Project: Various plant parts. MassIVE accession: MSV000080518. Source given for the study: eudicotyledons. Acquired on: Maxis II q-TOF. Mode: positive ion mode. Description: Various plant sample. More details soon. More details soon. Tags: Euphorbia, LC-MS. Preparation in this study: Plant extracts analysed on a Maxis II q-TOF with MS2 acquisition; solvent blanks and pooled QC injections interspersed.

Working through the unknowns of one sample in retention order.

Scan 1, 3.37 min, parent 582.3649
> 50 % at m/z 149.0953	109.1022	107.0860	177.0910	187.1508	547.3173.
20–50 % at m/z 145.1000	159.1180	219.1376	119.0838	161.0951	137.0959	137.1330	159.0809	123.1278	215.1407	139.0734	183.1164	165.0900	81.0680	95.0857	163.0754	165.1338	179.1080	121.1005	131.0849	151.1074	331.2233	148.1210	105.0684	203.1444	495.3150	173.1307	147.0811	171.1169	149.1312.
Best ion formula, uncertain: C31H52NO9+.

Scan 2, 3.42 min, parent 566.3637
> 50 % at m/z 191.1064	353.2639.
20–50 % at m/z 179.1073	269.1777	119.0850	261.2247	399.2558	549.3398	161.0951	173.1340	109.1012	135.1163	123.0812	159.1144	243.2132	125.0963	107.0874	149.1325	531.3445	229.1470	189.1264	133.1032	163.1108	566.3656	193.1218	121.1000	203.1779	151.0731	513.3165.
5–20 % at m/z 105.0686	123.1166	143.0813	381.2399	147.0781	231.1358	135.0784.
Precursor loses NH3 to 549.3398. By mass alone: 173.1340 C13H17+, 109.1012 C8H13+. No formula scored well. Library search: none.

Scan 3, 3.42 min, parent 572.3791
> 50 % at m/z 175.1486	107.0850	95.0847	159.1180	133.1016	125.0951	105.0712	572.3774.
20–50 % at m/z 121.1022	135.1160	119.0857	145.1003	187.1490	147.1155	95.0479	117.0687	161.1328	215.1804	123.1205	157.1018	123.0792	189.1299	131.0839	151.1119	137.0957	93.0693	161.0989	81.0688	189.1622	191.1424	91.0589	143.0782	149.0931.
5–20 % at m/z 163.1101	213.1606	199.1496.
C30H54NO9+; most likely C30H50O9 as [M+NH4]+. No structure assigned. (p = 0.87).
Annotated peaks: 572.3774: C30H54NO9+ precursor; 215.1804: C16H23+; 199.1496: C15H19+; 187.1490: C14H19+; 157.1018: C12H13+; 151.1119: C10H15O+; 137.0957: C9H13O+; 119.0857: C9H11+; 107.0850: C8H11+; 105.0712: C8H9+; 93.0693: C7H9+

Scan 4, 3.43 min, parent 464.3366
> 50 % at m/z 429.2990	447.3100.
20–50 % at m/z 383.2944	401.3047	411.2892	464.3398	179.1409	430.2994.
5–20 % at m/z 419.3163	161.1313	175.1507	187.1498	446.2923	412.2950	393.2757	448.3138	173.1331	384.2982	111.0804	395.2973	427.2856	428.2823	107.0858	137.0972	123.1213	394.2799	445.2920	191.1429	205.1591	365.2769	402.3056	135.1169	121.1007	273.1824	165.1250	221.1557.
C27H46NO5+; most likely C27H42O5 as [M+NH4]+. No structure assigned. (p = 0.87).
Annotated peaks: 464.3398: C27H46NO5+ precursor; 447.3100: C27H43O5+ (loss of NH3); 429.2990: C27H41O4+ (loss of H2O + NH3); 419.3163: C26H43O4+ (loss of CH3NO); 411.2892: C27H39O3+ (loss of 2 H2O + NH3); 401.3047: C26H41O3+ (loss of CH5NO2); 383.2944: C26H39O2+ (loss of CH7NO3); 221.1557: C14H21O2+; 205.1591: C14H21O+; 191.1429: C13H19O+; 187.1498: C14H19+; 173.1331: C13H17+; 137.0972: C9H13O+; 111.0804: C7H11O+; 107.0858: C8H11+

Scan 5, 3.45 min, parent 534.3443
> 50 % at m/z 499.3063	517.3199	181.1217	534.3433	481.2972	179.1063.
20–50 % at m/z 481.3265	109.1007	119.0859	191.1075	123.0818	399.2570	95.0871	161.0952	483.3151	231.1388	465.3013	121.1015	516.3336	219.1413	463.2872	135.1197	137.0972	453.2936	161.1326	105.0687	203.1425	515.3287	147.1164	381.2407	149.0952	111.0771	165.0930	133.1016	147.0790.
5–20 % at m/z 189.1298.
Best ion formula, uncertain: C30H48NO7+. (p = 0.85).
Annotated peaks: 534.3433: C30H48NO7+ precursor; 517.3199: C30H45O7+ (loss of NH3); 516.3336: C30H46NO6+ (loss of H2O); 515.3287: C30H45NO6+•; 499.3063: C30H43O6+ (loss of H2O + NH3); 481.2972: C30H41O5+ (loss of 2 H2O + NH3); 463.2872: C30H39O4+ (loss of H9NO3); 231.1388: C15H19O2+; 203.1425: C14H19O+; 191.1075: C12H15O2+; 179.1063: C11H15O2+; 137.0972: C9H13O+; 123.0818: C8H11O+; 119.0859: C9H11+; 109.1007: C8H13+

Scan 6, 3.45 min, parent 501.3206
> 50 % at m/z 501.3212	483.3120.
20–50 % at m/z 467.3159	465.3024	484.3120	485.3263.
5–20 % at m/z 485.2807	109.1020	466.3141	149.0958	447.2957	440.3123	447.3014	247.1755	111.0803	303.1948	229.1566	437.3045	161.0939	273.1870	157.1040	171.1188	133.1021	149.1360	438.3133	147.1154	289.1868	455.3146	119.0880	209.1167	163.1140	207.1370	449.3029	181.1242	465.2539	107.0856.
Best ion formula, uncertain: C30H45O6+.

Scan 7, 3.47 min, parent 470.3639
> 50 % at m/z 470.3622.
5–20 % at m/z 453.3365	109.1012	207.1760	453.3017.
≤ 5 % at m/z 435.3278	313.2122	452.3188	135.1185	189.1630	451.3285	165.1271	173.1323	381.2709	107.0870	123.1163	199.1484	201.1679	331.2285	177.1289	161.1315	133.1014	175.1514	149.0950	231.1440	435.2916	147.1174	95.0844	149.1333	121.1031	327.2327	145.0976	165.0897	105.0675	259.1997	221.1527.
C30H48NO3+; most likely C30H44O3 as [M+NH4]+. No structure assigned. (p = 0.76).
Annotated peaks: 470.3622: C30H48NO3+ precursor; 453.3365: C30H45O3+ (loss of NH3); 435.3278: C30H43O2+ (loss of H2O + NH3); 331.2285: C21H31O3+; 327.2327: C22H31O2+; 207.1760: C14H23O+; 199.1484: C15H19+; 177.1289: C12H17O+; 173.1323: C13H17+; 165.1271: C11H17O+; 109.1012: C8H13+; 107.0870: C8H11+

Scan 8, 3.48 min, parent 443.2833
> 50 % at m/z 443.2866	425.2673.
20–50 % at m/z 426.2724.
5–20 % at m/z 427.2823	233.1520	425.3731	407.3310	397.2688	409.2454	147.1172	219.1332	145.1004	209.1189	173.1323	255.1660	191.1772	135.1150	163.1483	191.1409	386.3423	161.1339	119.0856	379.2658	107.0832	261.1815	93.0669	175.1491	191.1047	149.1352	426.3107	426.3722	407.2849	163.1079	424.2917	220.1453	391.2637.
Precursor loses CH2O2 + H2O to 379.2658. By mass alone: 163.1079 C6H15N2O3+, 119.0856 C9H11+. No formula scored well. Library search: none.

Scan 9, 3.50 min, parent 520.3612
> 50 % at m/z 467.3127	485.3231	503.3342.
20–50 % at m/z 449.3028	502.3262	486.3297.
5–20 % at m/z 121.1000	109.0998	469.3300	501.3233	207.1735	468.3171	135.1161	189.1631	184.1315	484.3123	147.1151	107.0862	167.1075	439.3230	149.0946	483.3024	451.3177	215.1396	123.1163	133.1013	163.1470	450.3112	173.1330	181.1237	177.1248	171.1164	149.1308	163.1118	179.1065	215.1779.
Precursor loses NH3 to 503.3342, H2O + NH3 to 485.3231. By mass alone: 173.1330 C13H17+, 107.0862 C8H11+. Tentative formulas, best first: C28H51NNaO6+, score 0.09. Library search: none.

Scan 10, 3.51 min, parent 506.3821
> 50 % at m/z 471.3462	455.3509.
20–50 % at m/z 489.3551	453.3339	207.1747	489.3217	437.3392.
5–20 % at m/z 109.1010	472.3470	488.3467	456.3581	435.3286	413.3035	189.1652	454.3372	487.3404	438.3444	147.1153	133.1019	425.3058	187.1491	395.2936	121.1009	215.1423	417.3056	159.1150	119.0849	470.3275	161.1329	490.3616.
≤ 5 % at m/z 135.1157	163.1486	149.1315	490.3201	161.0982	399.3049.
Best ion formula, uncertain: C30H52NO5+. The call may need more than this one scan.

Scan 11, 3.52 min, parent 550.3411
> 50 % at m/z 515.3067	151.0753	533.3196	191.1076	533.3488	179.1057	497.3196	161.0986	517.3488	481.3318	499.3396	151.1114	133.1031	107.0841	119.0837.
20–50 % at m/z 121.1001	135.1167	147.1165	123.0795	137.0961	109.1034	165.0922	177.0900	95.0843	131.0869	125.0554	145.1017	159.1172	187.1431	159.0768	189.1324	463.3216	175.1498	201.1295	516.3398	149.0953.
Best ion formula, uncertain: C30H48NO8+. This scan alone may not settle the call.

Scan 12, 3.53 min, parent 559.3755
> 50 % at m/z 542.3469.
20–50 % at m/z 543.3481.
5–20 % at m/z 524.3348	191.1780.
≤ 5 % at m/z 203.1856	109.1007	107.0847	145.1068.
Best ion formula, uncertain: C32H51N2O6+. This ion alone may not settle the call. (p = 0.86).
Annotated peaks: 542.3469: C32H48NO6+ (loss of NH3)

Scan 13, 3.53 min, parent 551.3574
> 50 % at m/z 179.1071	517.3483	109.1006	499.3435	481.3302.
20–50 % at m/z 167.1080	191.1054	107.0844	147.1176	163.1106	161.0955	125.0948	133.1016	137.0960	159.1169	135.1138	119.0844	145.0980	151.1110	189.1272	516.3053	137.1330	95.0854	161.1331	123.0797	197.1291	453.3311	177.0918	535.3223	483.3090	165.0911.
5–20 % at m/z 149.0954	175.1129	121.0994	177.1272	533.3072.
By mass alone: 137.1330 C10H17+, 95.0854 C7H11+. No formula scored well. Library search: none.

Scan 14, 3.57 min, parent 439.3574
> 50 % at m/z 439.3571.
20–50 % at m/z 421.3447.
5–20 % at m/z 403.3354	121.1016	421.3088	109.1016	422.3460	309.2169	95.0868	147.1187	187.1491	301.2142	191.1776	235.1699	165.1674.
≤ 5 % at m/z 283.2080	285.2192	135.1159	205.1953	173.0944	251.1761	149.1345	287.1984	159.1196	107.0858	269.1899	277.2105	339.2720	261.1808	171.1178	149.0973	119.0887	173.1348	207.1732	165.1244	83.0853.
Ion formula C30H47O2+; adduct and structure open.

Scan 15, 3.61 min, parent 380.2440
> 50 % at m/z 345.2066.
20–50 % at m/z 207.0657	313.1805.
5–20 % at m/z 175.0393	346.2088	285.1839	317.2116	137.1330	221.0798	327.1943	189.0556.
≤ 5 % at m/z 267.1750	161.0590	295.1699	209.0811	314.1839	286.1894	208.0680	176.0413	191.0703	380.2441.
C21H34NO5+; most likely C21H30O5 as [M+NH4]+. No structure assigned. (p = 0.88).
Annotated peaks: 380.2441: C21H34NO5+ precursor; 345.2066: C21H29O4+ (loss of H2O + NH3); 317.2116: C20H29O3+ (loss of CH5NO2); 313.1805: C20H25O3+ (loss of CH9NO2); 267.1750: C19H23O+; 207.0657: C11H11O4+; 189.0556: C11H9O3+; 175.0393: C10H7O3+; 137.1330: C10H17+
Possible structures for C21H30O5 [M+NH4]+ (probability): COC(=O)C(C)=C1C(=O)C(O)C2C3(C)CCCC(C)(C)C3CCC23OC13 13%; C=C(C(=O)OC)C1=CC2(O)CCC3C(C)(C)CCCC3(C)C2C(O)C1=O 4%; COC(=O)C1C2=CC(=O)OC2(O)CC2C1CCC1C(C)(C)CCCC21C (in silico) 3%; COC(=O)C1c2ccoc2CC2C1C(O)C(O)C1C(C)(C)CCCC21C 3%; other 77%

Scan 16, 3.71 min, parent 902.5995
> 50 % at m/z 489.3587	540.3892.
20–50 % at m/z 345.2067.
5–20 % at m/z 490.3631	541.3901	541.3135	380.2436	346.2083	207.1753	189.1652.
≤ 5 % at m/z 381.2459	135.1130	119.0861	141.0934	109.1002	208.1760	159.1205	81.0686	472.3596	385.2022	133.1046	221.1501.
Best ion formula, uncertain: C51H84NO12+. (p = 0.57).
Annotated peaks: 489.3587: C30H49O5+; 380.2436: C21H34NO5+; 345.2067: C21H29O4+; 207.1753: C14H23O+; 189.1652: C14H21+
Possible structures for C51H80O12 [M+NH4]+ (probability): C=C(COC(=O)CC(C)(C)CC(=O)O)C1CCC2(COC(=O)CC(C)(C)CC(=O)O)CCC3(C)C(CCC4C5(C)CCC(OC(=O)CC(C)(C)CC(=O)O)C(C)(C)C5CCC43C)C12 38%; other 62%
